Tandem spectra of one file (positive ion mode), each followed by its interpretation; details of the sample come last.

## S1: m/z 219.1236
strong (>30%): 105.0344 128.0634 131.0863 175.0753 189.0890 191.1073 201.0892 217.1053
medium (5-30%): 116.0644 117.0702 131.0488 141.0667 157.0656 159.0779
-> Best ion formula, uncertain: C10H19O5+. A better scan would help confirm this. Elutes at 2.7 min.

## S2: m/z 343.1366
strong (>30%): 105.0328 [C7H5O+] 163.0759 [C10H11O2+]
medium (5-30%): 137.8478 164.0806 181.0503 185.1660 197.1266 199.0602 [C10H7N4O+] 201.1258 [C14H17O+] 213.1614 219.1005 [C13H15O3+] 253.1233 260.1301 341.1917
-> Best ion formula, uncertain: C17H19N4O4+. A better scan would help confirm this. Elutes at 2.7 min.

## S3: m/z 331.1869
strong (>30%): 105.0349 149.0598 [C9H9O2+] 287.1293 [C17H19O4+ (C3H8 lost)]
medium (5-30%): 106.0375 137.0590 [C8H9O2+] 150.0648 151.0737 [C9H11O2+] 189.0909 [C12H13O2+] 253.1201 [C17H17O2+ (C3H10O2 lost)] 255.0994 285.1092 286.1115 288.1324 313.1435
-> Best ion formula, uncertain: C20H27O4+. A better scan would help confirm this. Elutes at 2.8 min.

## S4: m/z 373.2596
strong (>30%): 209.1538 [C13H21O2+]
medium (5-30%): 121.1000 [C9H13+] 135.1154 [C10H15+] 137.0984 149.1318 [C11H17+] 165.1255 [C11H17O+] 175.1478 [C13H19+] 183.0990 [C10H15O3+] 187.0506 191.1419 [C13H19O+] 193.1581 [C13H21O+] 210.1567 211.1682 [C13H23O2+] 371.2354
-> Best ion formula, uncertain: C20H37O6+. Elutes at 2.9 min.

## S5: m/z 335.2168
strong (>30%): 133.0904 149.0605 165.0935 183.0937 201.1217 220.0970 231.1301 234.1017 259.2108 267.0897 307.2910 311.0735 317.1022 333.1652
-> Best ion formula, uncertain: C18H32NaO4+. This ion alone may not settle the call. Much of the strong signal is not assigned to this ion. Elutes at 3.2 min.

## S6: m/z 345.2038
strong (>30%): 105.0338 [C7H5O+] 163.0755 [C10H11O2+]
medium (5-30%): 94.0430 103.0561 122.0354 133.0640 [C9H9O+] 137.0612 164.0796 165.0783 181.0513 199.0603 213.1092 [C11H17O4+] 325.0900 327.1609
-> Best ion formula, uncertain: C21H29O4+. A better scan would help confirm this. Elutes at 3.2 min.

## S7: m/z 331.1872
strong (>30%): 105.0328 [C7H5O+] 149.0601 [C9H9O2+]
medium (5-30%): 137.0605 [C8H9O2+] 150.0641 151.0759 [C9H11O2+] 163.0761 [C10H11O2+] 178.0802 189.0917 [C12H13O2+] 210.0679 253.1208 [C17H17O2+ (C3H10O2 lost)] 281.1169 285.1102 287.1293 [C17H19O4+ (C3H8 lost)] 301.1414 [C18H21O4+ (C2H6 lost)]
-> Best ion formula, uncertain: C20H27O4+. A better scan would help confirm this. Elutes at 3.3 min.

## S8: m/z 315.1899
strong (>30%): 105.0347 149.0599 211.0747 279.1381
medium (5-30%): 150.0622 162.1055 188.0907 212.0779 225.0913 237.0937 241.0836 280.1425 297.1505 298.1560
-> Reads as calcium adduct ion (CaC12H32N2O3Na+). Elutes at 3.4 min.

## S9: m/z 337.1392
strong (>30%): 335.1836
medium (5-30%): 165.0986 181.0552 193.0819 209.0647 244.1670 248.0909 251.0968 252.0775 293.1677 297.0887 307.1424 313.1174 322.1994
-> Best ion formula, uncertain: C19H22NaO4+. This ion alone may not settle the call. Elutes at 3.4 min.

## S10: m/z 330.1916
strong (>30%): 105.0339 [C7H5O+] 149.0601 [C9H9O2+]
medium (5-30%): 155.0384 163.1146 167.1418 [C11H19O+] 175.0760 [C11H11O2+] 191.0572 230.0472 231.0454 232.0866 277.1859 289.1295 295.1951 307.1383
-> Best ion formula, uncertain: C16H28NO6+. Elutes at 3.4 min.

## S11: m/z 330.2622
strong (>30%): 149.0593 [C9H9O2+]
medium (5-30%): 105.0338 [C7H5O+] 150.0668 151.1031 184.1362 205.1226 209.1165 236.0953 241.1257 265.2213 295.1902 311.1576 315.1685 328.1700
-> Best ion formula, uncertain: C18H36NO4+. A better scan would help confirm this. Elutes at 3.8 min.

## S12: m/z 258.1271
strong (>30%): 163.0761 [C10H11O2+ (C4H5N3 lost)] 239.1290
medium (5-30%): 105.0338 [C7H5O+] 117.0917 164.0791 197.0843 240.1315
weak (<5%): 160.9911 206.0898 215.0200 241.1336
-> Best ion formula, uncertain: C14H16N3O2+. Elutes at 4.1 min.

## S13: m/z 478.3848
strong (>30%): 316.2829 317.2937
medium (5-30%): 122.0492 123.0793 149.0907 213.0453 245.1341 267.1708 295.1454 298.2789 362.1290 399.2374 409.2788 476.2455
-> Best ion formula, uncertain: C29H52NO4+. A better scan would help confirm this. Elutes at 4.6 min.

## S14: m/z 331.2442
strong (>30%): 149.0601 [C9H9O2+]
medium (5-30%): 105.0340 [C7H5O+] 107.1028 121.9197 125.0973 126.0996 150.0609 171.1031 182.1694 329.1744
weak (<5%): 134.0969 159.1348 291.1118 295.0942
-> Best ion formula, uncertain: C18H35O5+. A better scan would help confirm this. Elutes at 4.7 min.
Structure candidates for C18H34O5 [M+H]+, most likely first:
  9-(9-hydroxynonoxy)-9-oxononanoic acid, O=C(O)CCCCCCCC(=O)OCCCCCCCCCO (0.39)
  none of these (0.61)

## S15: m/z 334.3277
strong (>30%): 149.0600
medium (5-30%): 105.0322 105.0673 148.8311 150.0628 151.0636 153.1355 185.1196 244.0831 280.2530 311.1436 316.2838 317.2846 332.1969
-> Best ion formula, uncertain: C19H44NO3+. This ion alone may not settle the call. Elutes at 4.7 min.

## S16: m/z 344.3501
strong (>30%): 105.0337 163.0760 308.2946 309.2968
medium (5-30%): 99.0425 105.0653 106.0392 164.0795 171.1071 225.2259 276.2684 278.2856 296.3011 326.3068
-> Best ion formula, uncertain: C21H46NO2+. A better scan would help confirm this. Elutes at 5.2 min.

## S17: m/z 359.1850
strong (>30%): 105.0337 [C7H5O+] 149.0595 [C9H9O2+] 163.0757 [C10H11O2+]
medium (5-30%): 150.0630
weak (<5%): 106.0377 148.8552 151.0674 164.0796 339.2454
-> Best ion formula, uncertain: C21H27O5+. A better scan would help confirm this. Elutes at 5.4 min.

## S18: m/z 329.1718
strong (>30%): 149.0594 [C9H9O2+]
medium (5-30%): 92.0685 105.0357 119.0502 [C8H7O+] 125.0591 [C7H9O2+] 133.0238 149.0955 [C10H13O+] 155.0357 163.0746 [C10H11O2+] 164.0793 271.1501 295.2353 303.7115 329.1670
-> Best ion formula, uncertain: C20H25O4+. A better scan would help confirm this. Elutes at 5.7 min.

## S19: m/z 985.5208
strong (>30%): 117.0699 [C9H9+] 141.0652 145.1048 181.0938 235.1493 [C18H19+] 243.1366 423.2467 461.2668 505.2593 506.2544 565.2806 625.2993 685.3129 981.4691
-> Best ion formula, uncertain: C51H78NaO17+. This ion alone may not settle the call. Elutes at 5.8 min.

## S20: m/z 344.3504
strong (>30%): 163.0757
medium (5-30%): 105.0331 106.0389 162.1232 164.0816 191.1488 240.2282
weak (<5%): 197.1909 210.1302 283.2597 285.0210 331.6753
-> Best ion formula, uncertain: C21H46NO2+. Elutes at 5.9 min.

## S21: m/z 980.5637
strong (>30%): 129.0696 [C10H9+] 141.0716 233.1364 [C11H21O5+] 304.2096 [C15H30NO5+] 423.1422 [C24H23O7+] 424.2676 [C23H38NO6+] 543.2943 603.3028 [C29H47O13+] 663.3467 [C28H55O17+] 685.3138 751.4129 [C36H63O16+] 865.3635 903.4263 904.4188
-> Best ion formula, uncertain: C51H82NO17+. A better scan would help confirm this. Elutes at 5.9 min.
Structure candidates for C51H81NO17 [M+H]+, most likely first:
  CCCCOC(=O)C1C(O)CC2(O)CC(O)CC(O)C(O)CCC(O)CC(O)CC(=O)OC(C)C(C)C(O)C(C)C=CC=CC=CC=CC=CC=CC=CC(OC3OC(C)C(O)C(N)C3O)CC1O2 (0.24)
  CCCCOC(=O)C1C(O)CC2OC1CC(OC1OC(C)C(O)C(N)C1O)C=CC=CC=CC=CC=CC=CC=CC(C)C(O)C(C)C(C)OC(=O)CC(O)CC(O)CCC(O)C(O)CC(O)C2O (0.06)
  none of these (0.70)

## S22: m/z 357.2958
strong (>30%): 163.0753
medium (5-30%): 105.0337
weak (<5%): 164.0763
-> Best ion formula, uncertain: C21H41O4+. A better scan would help confirm this. Elutes at 5.9 min.

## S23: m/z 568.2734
strong (>30%): 149.0593 [C9H9O2+] 193.0853 [C11H13O3+] 341.1013
medium (5-30%): 99.0484 105.0339 [C7H5O+] 150.0590 194.0898 227.1303 250.1870 261.1199 342.1077 385.1317 453.3477 565.3767
-> Best ion formula, uncertain: C28H42NO11+. Elutes at 6.0 min.

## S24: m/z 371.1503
strong (>30%): 105.0339 [C7H5O+] 163.0754 [C10H11O2+]
medium (5-30%): 106.0353 164.0779 253.0140 295.0288
weak (<5%): 87.9772 190.9948 221.0051 237.0463 277.0321 293.0303 312.0636 369.1140
-> Best ion formula, uncertain: C21H23O6+. A better scan would help confirm this. Elutes at 6.1 min.

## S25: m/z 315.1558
strong (>30%): 149.0594 [C9H9O2+]
medium (5-30%): 91.0561 105.0328 [C7H5O+] 111.1169 [C8H15+] 121.0310 149.0237 [C8H5O3+] 150.0282 150.0614 177.0931
weak (<5%): 97.1089 105.0713 106.0382 179.1815 296.2289
-> Best ion formula, uncertain: C19H23O4+. A better scan would help confirm this. Elutes at 6.2 min.

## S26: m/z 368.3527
strong (>30%): 106.0861 [C4H12NO2+] 366.1389
medium (5-30%): 88.0779 107.0895 307.2637 308.2596 350.3069
weak (<5%): 99.0425 109.1016 152.1479 241.1813 327.2035 335.2913 365.1305
-> Best ion formula, uncertain: C23H46NO2+. This ion alone may not settle the call. Elutes at 6.4 min.

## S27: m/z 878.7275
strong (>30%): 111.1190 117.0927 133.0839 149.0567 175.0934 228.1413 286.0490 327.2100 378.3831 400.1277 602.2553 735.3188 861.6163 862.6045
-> Best ion formula, uncertain: C56H96NO6+. Elutes at 6.5 min.

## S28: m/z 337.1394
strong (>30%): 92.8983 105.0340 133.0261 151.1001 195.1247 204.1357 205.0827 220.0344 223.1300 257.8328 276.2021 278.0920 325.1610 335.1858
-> Best ion formula, uncertain: C19H22NaO4+. This ion alone may not settle the call. Elutes at 6.8 min.

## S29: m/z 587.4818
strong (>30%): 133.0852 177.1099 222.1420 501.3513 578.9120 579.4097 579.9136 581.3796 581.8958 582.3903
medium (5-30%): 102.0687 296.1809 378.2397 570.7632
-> Best ion formula, uncertain: C34H67O7+. A better scan would help confirm this. Elutes at 7.1 min.

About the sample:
Source: Homo sapiens
Acquired on: maXis
This injection: material: skin swab
Data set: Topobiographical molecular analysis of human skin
